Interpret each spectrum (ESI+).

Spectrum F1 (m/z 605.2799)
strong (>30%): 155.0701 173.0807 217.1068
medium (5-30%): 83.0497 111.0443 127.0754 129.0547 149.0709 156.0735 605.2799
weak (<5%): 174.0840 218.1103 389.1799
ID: Likely formula C28H44O14 ([M+H]+, ion C28H45O14+). tR 5.3 min.
Peak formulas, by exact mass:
  605.2799 = C28H45O14+ precursor
  389.1799 = C18H29O9+
  217.1068 = C10H17O5+
  173.0807 = C8H13O4+
  129.0547 = C6H9O3+
  127.0754 = C7H11O2+
  111.0443 = C6H7O2+
  83.0497 = C5H7O+

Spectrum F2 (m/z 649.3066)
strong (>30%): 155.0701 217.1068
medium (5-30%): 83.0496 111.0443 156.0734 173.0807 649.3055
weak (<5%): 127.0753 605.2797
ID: Tentative composition C30H49O15+. tR 5.2 min.
Candidates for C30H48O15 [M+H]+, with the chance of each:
  0.22 O=C1CCCCC(=O)OCCOCCOC(=O)CCCCC(=O)OCCOCCOC(=O)CCCCC(=O)OCCOCCO1 (in silico)
  0.78 none of these
Peak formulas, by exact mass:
  649.3055 = C30H49O15+ precursor
  605.2797 = C28H45O14+
  217.1068 = C10H17O5+
  173.0807 = C8H13O4+
  127.0753 = C7H11O2+
  111.0443 = C6H7O2+
  83.0496 = C5H7O+

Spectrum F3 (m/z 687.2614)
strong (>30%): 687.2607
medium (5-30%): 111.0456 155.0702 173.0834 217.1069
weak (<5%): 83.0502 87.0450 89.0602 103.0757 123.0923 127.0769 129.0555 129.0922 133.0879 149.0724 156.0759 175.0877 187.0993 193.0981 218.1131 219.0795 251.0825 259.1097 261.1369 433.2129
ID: Likely formula C30H48O15 ([M+K]+, ion C30H48KO15+). This ion alone may not settle the call. tR 5.2 min.
Peak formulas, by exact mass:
  687.2607 = C30H48KO15+ precursor
  259.1097 = C14H20KO2+
  251.0825 = C15H16KO+
  217.1069 = C10H17O5+
  193.0981 = C10H18KO+
  149.0724 = C8H14K+
  129.0922 = C7H13O2+
  129.0555 = C6H9O3+
  103.0757 = C5H11O2+
  89.0602 = C4H9O2+
  87.0450 = C4H7O2+
  83.0502 = C5H7O+

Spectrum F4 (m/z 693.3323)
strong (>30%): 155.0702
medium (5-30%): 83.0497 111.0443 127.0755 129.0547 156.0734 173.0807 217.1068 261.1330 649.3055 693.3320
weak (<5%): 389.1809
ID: Likely formula C32H52O16 ([M+H]+, ion C32H53O16+). tR 5.2 min.
Peak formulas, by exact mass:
  693.3320 = C32H53O16+ precursor
  649.3055 = C30H49O15+
  389.1809 = C18H29O9+
  261.1330 = C12H21O6+
  217.1068 = C10H17O5+
  173.0807 = C8H13O4+
  129.0547 = C6H9O3+
  127.0755 = C7H11O2+
  111.0443 = C6H7O2+
  83.0497 = C5H7O+

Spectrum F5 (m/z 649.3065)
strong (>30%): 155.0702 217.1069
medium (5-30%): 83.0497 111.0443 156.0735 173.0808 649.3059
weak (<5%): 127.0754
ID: Tentative composition C30H49O15+. tR 5.3 min.
Candidates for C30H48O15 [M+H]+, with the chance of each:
  0.22 O=C1CCCCC(=O)OCCOCCOC(=O)CCCCC(=O)OCCOCCOC(=O)CCCCC(=O)OCCOCCO1 (in silico)
  0.78 none of these
Peak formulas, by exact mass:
  649.3059 = C30H49O15+ precursor
  217.1069 = C10H17O5+
  173.0808 = C8H13O4+
  127.0754 = C7H11O2+
  111.0443 = C6H7O2+
  83.0497 = C5H7O+

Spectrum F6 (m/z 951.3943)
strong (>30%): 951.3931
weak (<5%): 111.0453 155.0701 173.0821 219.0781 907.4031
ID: Precursor loses CO2 to 907.4031. By mass alone: 111.0453 C6H7O2+. Formula: undetermined. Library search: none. tR 5.2 min.

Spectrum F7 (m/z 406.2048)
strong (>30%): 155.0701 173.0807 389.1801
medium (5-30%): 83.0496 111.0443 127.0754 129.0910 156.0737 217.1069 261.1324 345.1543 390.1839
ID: Tentatively 1,4,7,14,17-pentaoxacyclotricosane-8,13,18,23-tetrone, O=C1CCCCC(=O)OCCOC(=O)CCCCC(=O)OCCOCCO1 or a related isomer (C18H28O9, [M+NH4]+). tR 5.1 min.
Candidates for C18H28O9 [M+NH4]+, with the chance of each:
  0.38 1,4,7,14,17-pentaoxacyclotricosane-8,13,18,23-tetrone, O=C1CCCCC(=O)OCCOC(=O)CCCCC(=O)OCCOCCO1
  0.62 none of these
Peak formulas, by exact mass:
  389.1801 = C18H29O9+
  345.1543 = C16H25O8+
  261.1324 = C12H21O6+
  217.1069 = C10H17O5+
  173.0807 = C8H13O4+
  129.0910 = C7H13O2+
  127.0754 = C7H11O2+
  111.0443 = C6H7O2+
  83.0496 = C5H7O+

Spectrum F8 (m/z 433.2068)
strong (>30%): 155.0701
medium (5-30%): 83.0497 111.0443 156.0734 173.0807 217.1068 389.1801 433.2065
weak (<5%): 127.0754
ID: [M+H]+ of C20H32O10; best candidate, uncertain: 1,4,7,14,17,20-hexaoxacyclohexacosane-8,13,21,26-tetrone, O=C1CCCCC(=O)OCCOCCOC(=O)CCCCC(=O)OCCOCCO1. tR 5.2 min.
Candidates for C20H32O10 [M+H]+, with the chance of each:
  0.67 1,4,7,14,17,20-hexaoxacyclohexacosane-8,13,21,26-tetrone, O=C1CCCCC(=O)OCCOCCOC(=O)CCCCC(=O)OCCOCCO1
  0.33 none of these
Peak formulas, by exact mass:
  433.2065 = C20H33O10+ precursor
  389.1801 = C18H29O9+
  217.1068 = C10H17O5+
  173.0807 = C8H13O4+
  127.0754 = C7H11O2+
  111.0443 = C6H7O2+
  83.0497 = C5H7O+

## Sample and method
Species: Homo sapiens
Mass spectrometer: Q Exactive
Preparation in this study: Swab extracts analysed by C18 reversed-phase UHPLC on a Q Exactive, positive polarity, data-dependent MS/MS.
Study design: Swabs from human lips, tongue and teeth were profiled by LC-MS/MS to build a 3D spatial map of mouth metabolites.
Material: mouth swab
Method: C18 RP-UHPLC, Q Exactive, positive mode
Data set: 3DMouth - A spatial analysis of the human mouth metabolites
